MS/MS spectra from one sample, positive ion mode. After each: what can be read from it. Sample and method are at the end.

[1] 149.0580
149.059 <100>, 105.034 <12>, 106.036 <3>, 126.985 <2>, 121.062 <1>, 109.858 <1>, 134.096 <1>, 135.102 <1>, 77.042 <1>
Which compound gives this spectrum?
Mass differences fit CO to 121.062. Retention 1.2 min.

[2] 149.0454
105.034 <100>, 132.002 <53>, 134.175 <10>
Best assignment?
Best ion formula, uncertain: C6H5N4O+. Possibly formed in the source. Retention 1.4 min.

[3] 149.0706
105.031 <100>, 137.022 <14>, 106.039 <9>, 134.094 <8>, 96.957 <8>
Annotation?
Best ion formula, uncertain: C8H9N2O+. Retention 2.3 min.

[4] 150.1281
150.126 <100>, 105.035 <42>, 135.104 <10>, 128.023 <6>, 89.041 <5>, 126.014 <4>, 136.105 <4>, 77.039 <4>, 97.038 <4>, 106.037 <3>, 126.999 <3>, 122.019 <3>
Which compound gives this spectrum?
Best ion formula, uncertain: C10H16N+. A better scan would help confirm this. Retention 2.9 min.

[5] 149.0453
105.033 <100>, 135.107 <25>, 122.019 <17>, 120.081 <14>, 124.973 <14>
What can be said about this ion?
Tentative formulas, best first: C6H5N4O+ 0.25. Retention 3.1 min.

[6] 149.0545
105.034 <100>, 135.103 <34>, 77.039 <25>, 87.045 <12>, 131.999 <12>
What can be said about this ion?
Unknown. Retention 3.5 min.

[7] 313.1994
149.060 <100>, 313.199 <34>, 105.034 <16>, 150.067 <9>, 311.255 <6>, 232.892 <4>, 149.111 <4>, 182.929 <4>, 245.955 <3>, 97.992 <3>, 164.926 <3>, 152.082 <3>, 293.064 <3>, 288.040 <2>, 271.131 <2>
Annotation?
Tentative formulas, best first: C17H29O5+ 0.16. Retention 4.0 min.

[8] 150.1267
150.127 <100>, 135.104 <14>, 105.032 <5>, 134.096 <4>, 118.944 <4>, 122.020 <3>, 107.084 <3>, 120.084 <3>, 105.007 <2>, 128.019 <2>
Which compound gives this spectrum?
Best ion formula, uncertain: C10H16N+. A better scan would help confirm this. Retention 4.0 min.

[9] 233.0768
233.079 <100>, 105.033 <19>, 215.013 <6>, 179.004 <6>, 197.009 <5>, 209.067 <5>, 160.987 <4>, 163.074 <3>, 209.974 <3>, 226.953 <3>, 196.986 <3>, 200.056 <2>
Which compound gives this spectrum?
Best ion formula, uncertain: C11H14NaO4+. Another ion of the same compound would help confirm this. Retention 4.3 min.

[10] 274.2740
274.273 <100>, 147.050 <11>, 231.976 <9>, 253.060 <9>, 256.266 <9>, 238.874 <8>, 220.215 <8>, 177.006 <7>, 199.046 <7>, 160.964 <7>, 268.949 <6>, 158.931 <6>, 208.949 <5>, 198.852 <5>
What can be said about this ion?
Best ion formula, uncertain: C16H36NO2+. Retention 4.5 min.

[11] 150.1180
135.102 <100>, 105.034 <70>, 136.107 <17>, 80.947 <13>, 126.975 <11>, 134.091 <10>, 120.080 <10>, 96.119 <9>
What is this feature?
No annotation. Retention 5.0 min.

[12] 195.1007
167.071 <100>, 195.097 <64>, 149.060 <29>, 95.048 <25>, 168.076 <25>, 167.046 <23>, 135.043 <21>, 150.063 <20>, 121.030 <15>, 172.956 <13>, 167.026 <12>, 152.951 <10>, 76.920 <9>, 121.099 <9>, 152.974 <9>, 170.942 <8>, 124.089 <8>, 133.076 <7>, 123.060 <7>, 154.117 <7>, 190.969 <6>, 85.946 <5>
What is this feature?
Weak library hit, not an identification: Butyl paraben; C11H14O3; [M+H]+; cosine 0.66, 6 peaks. Tentative formulas, best first: C11H15O3+ 0.26. Small ions: 167.071 C9H11O3+. Retention 5.0 min.

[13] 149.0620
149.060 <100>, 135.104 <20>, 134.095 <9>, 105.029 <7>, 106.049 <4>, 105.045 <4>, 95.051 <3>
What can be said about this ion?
No confident match or formula. Retention 5.2 min.

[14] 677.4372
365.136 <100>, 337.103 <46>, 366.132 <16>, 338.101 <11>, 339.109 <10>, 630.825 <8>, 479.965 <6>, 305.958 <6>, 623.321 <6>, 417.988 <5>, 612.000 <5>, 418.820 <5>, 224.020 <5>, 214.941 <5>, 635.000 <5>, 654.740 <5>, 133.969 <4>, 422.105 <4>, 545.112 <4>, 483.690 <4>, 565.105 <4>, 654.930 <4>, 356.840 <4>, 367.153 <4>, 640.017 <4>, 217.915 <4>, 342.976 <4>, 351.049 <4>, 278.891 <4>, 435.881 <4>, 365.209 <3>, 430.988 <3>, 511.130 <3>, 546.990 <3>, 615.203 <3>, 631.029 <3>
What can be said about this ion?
Tentative formulas, best first: C37H61N2O9+ 0.08. Retention 5.3 min.

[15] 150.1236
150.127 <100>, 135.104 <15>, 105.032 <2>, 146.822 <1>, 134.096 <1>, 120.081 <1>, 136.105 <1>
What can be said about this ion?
Not annotated. Retention 5.4 min.

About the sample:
MS platform: maXis
Sample metadata: run type: blank
Project: Danone fermentation study
